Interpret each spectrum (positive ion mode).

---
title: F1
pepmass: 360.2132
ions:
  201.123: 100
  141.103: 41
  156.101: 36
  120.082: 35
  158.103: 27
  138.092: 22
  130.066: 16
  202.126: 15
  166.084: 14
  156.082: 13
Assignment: Small ions: 156.101 C8H14NO2+. Observed at 3.1 min.

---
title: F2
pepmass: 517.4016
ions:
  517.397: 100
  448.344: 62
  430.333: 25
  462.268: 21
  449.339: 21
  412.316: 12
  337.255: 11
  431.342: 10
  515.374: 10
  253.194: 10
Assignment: Neutral losses: C5H8 to 449.339. Observed at 4.5 min.

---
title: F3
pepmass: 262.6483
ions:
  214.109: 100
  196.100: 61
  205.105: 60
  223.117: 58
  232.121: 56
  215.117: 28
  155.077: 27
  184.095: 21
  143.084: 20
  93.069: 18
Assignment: No confident match or formula. Observed at 4.9 min.

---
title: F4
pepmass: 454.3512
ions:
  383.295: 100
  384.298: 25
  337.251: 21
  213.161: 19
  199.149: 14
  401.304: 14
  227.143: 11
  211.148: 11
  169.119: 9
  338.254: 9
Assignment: Candidate ion formulas, none certain: C26H48NO5+ (score 0.33, explains 46%). Observed at 6.2 min.

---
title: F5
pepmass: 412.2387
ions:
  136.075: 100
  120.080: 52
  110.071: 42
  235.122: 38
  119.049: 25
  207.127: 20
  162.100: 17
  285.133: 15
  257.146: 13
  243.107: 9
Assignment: Small ions: 136.075 C8H10NO+, 120.080 C8H10N+, 110.071 C5H8N3+. Commonly read as 136.075 (tyrosine immonium), 120.080 (phenylalanine immonium), 110.071 (histidine immonium), though other structures fit. Observed at 3.4 min.

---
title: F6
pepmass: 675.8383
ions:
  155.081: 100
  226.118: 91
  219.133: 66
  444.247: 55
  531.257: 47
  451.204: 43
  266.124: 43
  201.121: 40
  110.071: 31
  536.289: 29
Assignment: Small ions: 155.081 C7H11N2O2+, 110.071 C5H8N3+. Commonly read as 110.071 (histidine immonium), though other structures fit. Observed at 3.3 min.

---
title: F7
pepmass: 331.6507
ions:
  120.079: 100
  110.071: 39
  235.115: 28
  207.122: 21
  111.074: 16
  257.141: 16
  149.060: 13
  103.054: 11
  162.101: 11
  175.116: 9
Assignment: Small ions: 110.071 C5H8N3+, 103.054 C8H7+. Commonly read as 110.071 (histidine immonium), though other structures fit. Observed at 3.2 min.

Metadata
Organism or sample type: Mus musculus
MS platform: impact
Health: healthy
Method: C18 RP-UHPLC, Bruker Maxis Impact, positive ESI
Material: caecum tissue
Extract: methanol-water (1:1)
Study: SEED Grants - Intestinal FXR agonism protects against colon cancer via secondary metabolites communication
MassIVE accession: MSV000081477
